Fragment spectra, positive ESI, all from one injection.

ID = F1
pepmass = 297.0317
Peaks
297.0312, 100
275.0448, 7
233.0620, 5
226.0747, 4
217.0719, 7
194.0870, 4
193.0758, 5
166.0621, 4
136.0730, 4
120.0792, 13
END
Composition C13H10N2NaO3S+; not identified further. Observed at 3.2 min.

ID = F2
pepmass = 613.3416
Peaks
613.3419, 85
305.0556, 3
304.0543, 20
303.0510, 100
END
Composition C26H54NaO14+; not identified further. Another ion of the same compound would help confirm this. Observed at 4.1 min.

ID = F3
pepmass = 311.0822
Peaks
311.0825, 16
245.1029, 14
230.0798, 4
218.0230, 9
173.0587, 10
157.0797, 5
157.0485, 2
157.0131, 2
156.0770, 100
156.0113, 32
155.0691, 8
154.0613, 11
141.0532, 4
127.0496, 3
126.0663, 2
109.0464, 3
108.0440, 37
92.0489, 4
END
Likely Sulfadimethoxine, COc1cc(NS(=O)(=O)c2ccc(N)cc2)nc(OC)n1 (C12H14N4O4S, [M+H]+). Likely class: Benzene and substituted derivatives. Estimated probability 0.78. Observed at 4.8 min.
Possible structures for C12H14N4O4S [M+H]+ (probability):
  Sulfadimethoxine, COc1cc(NS(=O)(=O)c2ccc(N)cc2)nc(OC)n1: 0.78
  sulphamoprine, COc1cc(OC)nc(NS(=O)(=O)c2ccc(N)cc2)n1: 0.09
  Sulfadoxine, COc1ncnc(NS(=O)(=O)c2ccc(N)cc2)c1OC: 0.05
  something else: 0.08
Peak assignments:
  m/z 92.0489 C6H6N+
  m/z 108.0440 C6H6NO+
  m/z 154.0613 C6H8N3O2+
  m/z 155.0691 C8H11O3+
  m/z 156.0113 C6H6NO2S+
  m/z 156.0770 C6H10N3O2+
  m/z 218.0230 C6H8N3O4S+
  m/z 245.1029 C12H13N4O2+
  m/z 311.0825 C12H15N4O4S+ precursor

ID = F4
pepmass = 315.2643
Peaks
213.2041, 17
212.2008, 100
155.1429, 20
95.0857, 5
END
Tentatively 2-[3-(decanoylamino)propyl-dimethylazaniumyl]acetate, CCCCCCCCCC(=O)NCCC[N+](C)(C)CC(=O)[O-] (C17H34N2O3, [M+H]+). Estimated probability 0.54. Observed at 5.5 min.
Possible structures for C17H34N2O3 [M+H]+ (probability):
  2-[3-(decanoylamino)propyl-dimethylazaniumyl]acetate, CCCCCCCCCC(=O)NCCC[N+](C)(C)CC(=O)[O-]: 0.54
  something else: 0.46
Peak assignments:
  m/z 95.0857 C7H11+
  m/z 155.1429 C10H19O+
  m/z 212.2008 C13H26NO+

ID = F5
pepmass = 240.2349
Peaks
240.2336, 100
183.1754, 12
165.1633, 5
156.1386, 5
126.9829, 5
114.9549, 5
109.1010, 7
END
Likely formula C15H29NO ([M+H]+, ion C15H30NO+). Estimated probability 0.79. Observed at 6.3 min.
Peak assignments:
  m/z 109.1010 C8H13+
  m/z 156.1386 C9H18NO+
  m/z 165.1633 C12H21+
  m/z 183.1754 C12H23O+
  m/z 240.2336 C15H30NO+ precursor

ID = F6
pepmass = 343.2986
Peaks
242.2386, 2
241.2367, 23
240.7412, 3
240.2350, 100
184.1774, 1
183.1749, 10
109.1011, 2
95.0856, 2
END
Composition C19H39N2O3+; not identified further. Another ion of the same compound would help confirm this. Some main peaks are unassigned, so the spectrum may be mixed. Observed at 6.3 min.

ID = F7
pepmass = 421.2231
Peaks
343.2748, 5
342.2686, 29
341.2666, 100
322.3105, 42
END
Tentatively 2-[2-(2-dodecoxyethoxy)ethoxy]ethyl hydrogen sulfate, CCCCCCCCCCCCOCCOCCOCCOS(=O)(=O)O or a related isomer (C18H38O7S, [M+Na]+). Estimated probability 0.52. Observed at 8.0 min.
Possible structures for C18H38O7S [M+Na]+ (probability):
  2-[2-(2-dodecoxyethoxy)ethoxy]ethyl hydrogen sulfate, CCCCCCCCCCCCOCCOCCOCCOS(=O)(=O)O: 0.52
  something else: 0.48
Peak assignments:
  m/z 341.2666 C18H38NaO4+

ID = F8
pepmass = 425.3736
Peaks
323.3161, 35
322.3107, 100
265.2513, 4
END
Tentatively CCCCCCCCC=CCCCCCCCC(=O)NCCC[N+](C)(C)CC(=O)[O-] or a related isomer (C25H48N2O3, [M+H]+). Estimated probability 0.68. Observed at 8.1 min.
Possible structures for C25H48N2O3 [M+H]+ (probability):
  CCCCCCCCC=CCCCCCCCC(=O)NCCC[N+](C)(C)CC(=O)[O-]: 0.68
  something else: 0.32
Peak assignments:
  m/z 265.2513 C18H33O+
  m/z 322.3107 C21H40NO+

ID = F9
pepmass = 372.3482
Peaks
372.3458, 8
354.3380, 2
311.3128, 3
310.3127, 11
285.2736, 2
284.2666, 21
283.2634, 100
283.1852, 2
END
Likely formula C22H45NO3 ([M+H]+, ion C22H46NO3+). Estimated probability 0.82. Observed at 8.3 min.
Possible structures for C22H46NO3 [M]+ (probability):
  2-hexadecanoyloxyethyl-(2-hydroxyethyl)-dimethylazanium, CCCCCCCCCCCCCCCC(=O)OCC[N+](C)(C)CCO: 0.11
  something else: 0.89
Peak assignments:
  m/z 283.2634 C18H35O2+
  m/z 310.3127 C20H40NO+
  m/z 372.3458 C22H46NO3+ precursor

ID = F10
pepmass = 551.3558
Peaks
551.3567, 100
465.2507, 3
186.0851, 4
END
Likely formula C29H52O8 ([M+Na]+, ion C29H52NaO8+). A better scan would help confirm this. Estimated probability 0.91. Observed at 8.5 min.
Possible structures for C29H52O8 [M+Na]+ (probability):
  CCCCCCC(C)(C)c1ccc(OCCOCCOCCOCCOCCOCCOCCO)cc1: 0.43
  CCC(C)(C)CC(C)(C)c1ccc(OCCOCCOCCOCCOCCOCCOCCO)cc1 (in silico): 0.03
  something else: 0.54
Peak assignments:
  m/z 465.2507 C23H38NaO8+
  m/z 551.3567 C29H52NaO8+ precursor

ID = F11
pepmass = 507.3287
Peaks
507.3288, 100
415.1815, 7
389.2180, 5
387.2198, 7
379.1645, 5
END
Best ion formula, uncertain: C29H47O7+. A better scan would help confirm this. Observed at 8.5 min.

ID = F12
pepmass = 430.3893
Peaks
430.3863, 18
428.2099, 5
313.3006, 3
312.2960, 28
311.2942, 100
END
Tentatively bis(2-hydroxyethyl)-methyl-(2-octadecanoyloxyethyl)azanium, CCCCCCCCCCCCCCCCCC(=O)OCC[N+](C)(CCO)CCO or a related isomer (C25H52NO4, [M]+). Estimated probability 0.62. Observed at 9.0 min.
Possible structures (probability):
  bis(2-hydroxyethyl)-methyl-(2-octadecanoyloxyethyl)azanium, CCCCCCCCCCCCCCCCCC(=O)OCC[N+](C)(CCO)CCO as [M]+: 0.62
  2-(2-prop-2-enoxyethoxy)ethyl octadecanoate, C=CCOCCOCCOC(=O)CCCCCCCCCCCCCCCCC as [M+NH4]+: 0.04
  2-[2-[2-(methylamino)ethoxy]ethoxy]ethyl octadecanoate, CCCCCCCCCCCCCCCCCC(=O)OCCOCCOCCNC as [M+H]+: 0.03
  something else: 0.31
Peak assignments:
  m/z 311.2942 C20H39O2+
  m/z 430.3863 C25H52NO4+ precursor

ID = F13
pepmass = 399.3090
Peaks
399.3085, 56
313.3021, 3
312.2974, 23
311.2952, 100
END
Tentatively 2-[2-[2-(2-tridecan-7-yloxyethoxy)ethoxy]ethoxy]ethanol, CCCCCCC(CCCCCC)OCCOCCOCCOCCO or a related isomer (C21H44O5, [M+Na]+). Likely class: Organooxygen compounds. Another ion of the same compound would help confirm this. Estimated probability 0.52. Observed at 9.1 min.
Peak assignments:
  m/z 311.2952 C20H39O2+
  m/z 399.3085 C21H44NaO5+ precursor

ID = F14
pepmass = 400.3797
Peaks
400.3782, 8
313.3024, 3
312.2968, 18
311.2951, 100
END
Tentatively 2-hydroxyethyl-dimethyl-(2-octadecanoyloxyethyl)azanium, CCCCCCCCCCCCCCCCCC(=O)OCC[N+](C)(C)CCO or a related isomer (C24H50NO3, [M]+). Estimated probability 0.59. Observed at 9.2 min.
Possible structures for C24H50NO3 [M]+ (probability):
  2-hydroxyethyl-dimethyl-(2-octadecanoyloxyethyl)azanium, CCCCCCCCCCCCCCCCCC(=O)OCC[N+](C)(C)CCO: 0.59
  something else: 0.41
Peak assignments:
  m/z 311.2951 C20H39O2+
  m/z 400.3782 C24H50NO3+ precursor

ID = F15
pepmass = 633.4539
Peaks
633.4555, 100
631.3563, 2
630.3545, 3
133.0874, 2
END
Composition C32H66NaO10+; not identified further. Another ion of the same compound would help confirm this. Observed at 9.6 min.

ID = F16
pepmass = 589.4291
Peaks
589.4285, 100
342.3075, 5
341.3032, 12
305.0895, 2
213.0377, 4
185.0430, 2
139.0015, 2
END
Best ion formula, uncertain: C32H61O9+. A better scan would help confirm this. Estimated probability 0.78. Observed at 9.6 min.
Possible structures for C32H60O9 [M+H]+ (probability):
  C=C(C)C(=O)OCCOCCOCCOCCOCCOCCOC(=O)CCCCCCCCCCCCCCC: 0.16
  something else: 0.84
Peak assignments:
  m/z 185.0430 C8H9O5+
  m/z 213.0377 C9H9O6+
  m/z 341.3032 C21H41O3+
  m/z 589.4285 C32H61O9+ precursor

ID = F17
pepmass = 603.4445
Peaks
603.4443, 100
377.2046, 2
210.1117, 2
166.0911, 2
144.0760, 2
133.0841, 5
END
Likely formula C31H64O9 ([M+Na]+, ion C31H64NaO9+). A better scan would help confirm this. Estimated probability 0.77. Observed at 10.0 min.
Possible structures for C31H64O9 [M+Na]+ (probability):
  CCCCCCCCCCCCCOCCOCCOCCOCCOCCOCCOCCOCCOCC: 0.12
  CCCCCCCCCCCCCCCOCCOCCOCCOCCOCCOCCOCCOCCO: 0.04
  CCCCCCCCCCCCOCC(C)OCC(C)OCC(C)OCCOCCOCCOCCOCCO: 0.03
  something else: 0.81

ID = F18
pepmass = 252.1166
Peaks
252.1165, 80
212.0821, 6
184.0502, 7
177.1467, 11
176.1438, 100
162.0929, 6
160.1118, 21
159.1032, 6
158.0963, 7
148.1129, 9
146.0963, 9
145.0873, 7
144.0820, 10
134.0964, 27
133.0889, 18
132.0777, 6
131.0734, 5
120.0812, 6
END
Candidate ion formulas, none certain: C12H18N3OS+ (77% of fragment height). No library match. Observed at 14.2 min.

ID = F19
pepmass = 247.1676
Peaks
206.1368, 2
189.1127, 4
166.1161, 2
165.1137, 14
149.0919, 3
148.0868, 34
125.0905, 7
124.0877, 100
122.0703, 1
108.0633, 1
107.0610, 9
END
Best ion formula, uncertain: C12H19N6+. Estimated probability 0.74. Observed at 14.3 min.
Peak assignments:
  m/z 107.0610 C6H7N2+
  m/z 124.0877 C6H10N3+
  m/z 148.0868 C8H10N3+
  m/z 165.1137 C8H13N4+
  m/z 189.1127 C10H13N4+

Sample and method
Species named by the depositors: Homo sapiens
MS platform: maXis
Health: asthma
Material: child mattress dust
Project: Mattress Dust
